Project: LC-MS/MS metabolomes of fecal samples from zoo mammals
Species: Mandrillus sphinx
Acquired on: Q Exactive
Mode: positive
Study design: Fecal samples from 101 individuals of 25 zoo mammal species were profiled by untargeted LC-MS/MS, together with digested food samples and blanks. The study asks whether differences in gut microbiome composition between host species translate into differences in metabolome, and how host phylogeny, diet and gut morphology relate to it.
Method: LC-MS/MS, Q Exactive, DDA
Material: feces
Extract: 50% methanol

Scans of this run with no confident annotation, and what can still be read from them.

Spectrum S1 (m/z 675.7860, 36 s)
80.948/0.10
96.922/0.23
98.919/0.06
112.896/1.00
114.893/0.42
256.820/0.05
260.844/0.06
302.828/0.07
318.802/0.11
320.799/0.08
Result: Reads as inorganic or metal-containing ion.

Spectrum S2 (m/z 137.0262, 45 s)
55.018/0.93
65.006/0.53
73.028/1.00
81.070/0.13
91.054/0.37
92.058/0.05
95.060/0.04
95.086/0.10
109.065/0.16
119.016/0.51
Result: C4H9O3S+; most likely C4H8O3S as [M+H]+. No structure assigned. This spectrum alone may not be enough to confirm it.
Assigned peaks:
- 119.016 = C4H7O2S+ loss of H2O
- 73.028 = C3H5O2+ loss of CH4OS
- 65.006 = CH5OS+ loss of C3H4O2
- 55.018 = C3H3O+ loss of CH6O2S
Candidates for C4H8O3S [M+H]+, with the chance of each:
- 0.51 3-methylsulfinylpropanoic acid, C[S+]([O-])CCC(=O)O
- 0.49 not listed

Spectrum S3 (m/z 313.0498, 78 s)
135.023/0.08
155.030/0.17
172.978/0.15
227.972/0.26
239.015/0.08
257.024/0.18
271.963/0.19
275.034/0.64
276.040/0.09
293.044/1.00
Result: Neutral losses: HF to 293.044. Formula candidates: C17H10FO5+, score 0.12. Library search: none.

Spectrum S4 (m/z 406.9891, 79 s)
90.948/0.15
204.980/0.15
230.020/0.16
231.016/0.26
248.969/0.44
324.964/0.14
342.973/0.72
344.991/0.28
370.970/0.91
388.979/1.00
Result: Reads as inorganic or metal-containing ion.

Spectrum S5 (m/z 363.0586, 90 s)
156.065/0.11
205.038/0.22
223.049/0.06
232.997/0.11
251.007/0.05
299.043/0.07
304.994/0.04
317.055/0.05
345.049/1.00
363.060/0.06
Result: Neutral losses: H2O to 345.049. Low-mass fragments fit 156.065 C7H10NO3+. Formula: undetermined. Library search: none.

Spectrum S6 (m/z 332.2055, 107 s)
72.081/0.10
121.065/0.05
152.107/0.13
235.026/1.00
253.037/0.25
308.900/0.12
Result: Low-mass fragments fit 152.107 C9H14NO+, 72.081 C4H10N+. Formula: undetermined. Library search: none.

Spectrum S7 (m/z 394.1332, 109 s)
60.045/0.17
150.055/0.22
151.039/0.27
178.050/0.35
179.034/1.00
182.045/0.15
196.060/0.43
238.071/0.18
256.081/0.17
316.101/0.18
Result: C15H24NO11+; most likely C15H23NO11 as [M+H]+. No structure assigned. This scan alone may not settle the call.
Assigned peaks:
- 256.081 = C11H14NO6+ loss of C4H10O5
- 196.060 = C9H10NO4+ loss of C6H14O7
- 182.045 = C8H8NO4+
- 179.034 = C9H7O4+
- 178.050 = C9H8NO3+
- 151.039 = C8H7O3+
- 150.055 = C8H8NO2+
- 60.045 = C2H6NO+
Candidates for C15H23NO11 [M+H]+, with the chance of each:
- 0.15 CC(=O)NC1C(O)CC(O)(C(=O)O)OC1C(OC(C)=O)C(O)COC(C)=O
- 0.05 CC(=O)NC(C(O)CC(=O)C(=O)O)C(O)C(OC(C)=O)C(O)COC(C)=O
- 0.05 CC(=O)NC1C(O)CC(O)(C(=O)O)OC1C(O)C(COC(C)=O)OC(C)=O
- 0.03 CC(=O)OCC(O)C(O)C1OC(O)(C(=O)O)C(C(C)=O)C(OC(C)=O)C1N
- 0.72 not listed

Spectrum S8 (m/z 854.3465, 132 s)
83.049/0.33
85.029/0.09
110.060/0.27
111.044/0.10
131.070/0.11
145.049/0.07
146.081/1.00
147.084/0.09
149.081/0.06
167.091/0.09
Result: Low-mass fragments fit 167.091 C6H15O5+, 149.081 C6H13O4+, 146.081 C6H12NO3+, 145.049 C6H9O4+, 131.070 C6H11O3+, 111.044 C6H7O2+, 110.060 C6H8NO+, 85.029 C4H5O2+, 83.049 C5H7O+. Formula: undetermined. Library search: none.

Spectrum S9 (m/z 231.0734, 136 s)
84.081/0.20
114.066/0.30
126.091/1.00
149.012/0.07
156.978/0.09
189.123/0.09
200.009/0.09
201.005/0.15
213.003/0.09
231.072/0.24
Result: [M+Na]+ of C10H12N2O3; best candidate, uncertain: Picamilon, O=C(O)CCCNC(=O)c1cccnc1. This ion alone may not settle the call.
Assigned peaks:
- 231.072 = C10H12N2NaO3+ precursor
- 126.091 = C7H12NO+ loss of C3NNaO2
- 84.081 = C5H10N+ loss of C5H2NNaO3

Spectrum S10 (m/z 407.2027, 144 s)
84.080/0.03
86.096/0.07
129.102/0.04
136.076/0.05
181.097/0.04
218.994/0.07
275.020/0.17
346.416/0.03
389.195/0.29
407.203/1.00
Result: Low-mass fragments fit 136.076 C8H10NO+, 129.102 C6H13N2O+, 86.096 C5H12N+, 84.080 C5H10N+. Commonly read as 136.076 (tyrosine immonium), 86.096 (leucine or isoleucine immonium), though other structures fit. Formula: undetermined. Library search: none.

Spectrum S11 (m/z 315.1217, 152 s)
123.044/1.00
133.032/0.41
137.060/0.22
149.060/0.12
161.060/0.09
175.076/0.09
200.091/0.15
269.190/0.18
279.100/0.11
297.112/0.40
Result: C18H19O5+; most likely C18H18O5 as [M+H]+. No structure assigned.
Assigned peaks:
- 297.112 = C18H17O4+ loss of H2O
- 175.076 = C11H11O2+ loss of C7H8O3
- 161.060 = C10H9O2+ loss of C8H10O3
- 149.060 = C9H9O2+ loss of C9H10O3
- 137.060 = C8H9O2+ loss of C10H10O3
- 123.044 = C7H7O2+ loss of C11H12O3

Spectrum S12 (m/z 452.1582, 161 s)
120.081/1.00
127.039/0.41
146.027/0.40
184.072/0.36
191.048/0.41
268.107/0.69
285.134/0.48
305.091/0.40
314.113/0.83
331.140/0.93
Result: Low-mass fragments fit 127.039 C6H7O3+, 120.081 C8H10N+. Commonly read as 120.081 (phenylalanine immonium), though other structures fit. Formula: undetermined. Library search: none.

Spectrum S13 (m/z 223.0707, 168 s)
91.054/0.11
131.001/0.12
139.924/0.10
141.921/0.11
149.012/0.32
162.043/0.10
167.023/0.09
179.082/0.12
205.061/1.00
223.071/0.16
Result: C10H11N2O4+; most likely C10H10N2O4 as [M+H]+. No structure assigned.
Assigned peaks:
- 223.071 = C10H11N2O4+ precursor
- 205.061 = C10H9N2O3+ loss of H2O
- 179.082 = C9H11N2O2+ loss of CO2
- 162.043 = C8H6N2O2+•
- 91.054 = C7H7+ loss of C3H4N2O4

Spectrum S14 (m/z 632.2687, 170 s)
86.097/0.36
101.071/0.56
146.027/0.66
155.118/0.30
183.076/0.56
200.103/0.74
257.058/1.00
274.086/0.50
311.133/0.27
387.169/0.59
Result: Low-mass fragments fit 155.118 C8H15N2O+, 101.071 C4H9N2O+, 86.097 C5H12N+. Commonly read as 86.097 (leucine or isoleucine immonium), though other structures fit. Formula: undetermined. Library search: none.

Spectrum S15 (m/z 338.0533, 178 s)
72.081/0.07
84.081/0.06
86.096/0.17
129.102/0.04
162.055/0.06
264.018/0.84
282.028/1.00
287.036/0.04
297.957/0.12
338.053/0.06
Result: Low-mass fragments fit 86.096 C5H12N+, 84.081 C5H10N+, 72.081 C4H10N+. Commonly read as 86.096 (leucine or isoleucine immonium), though other structures fit. Formula: undetermined. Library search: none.
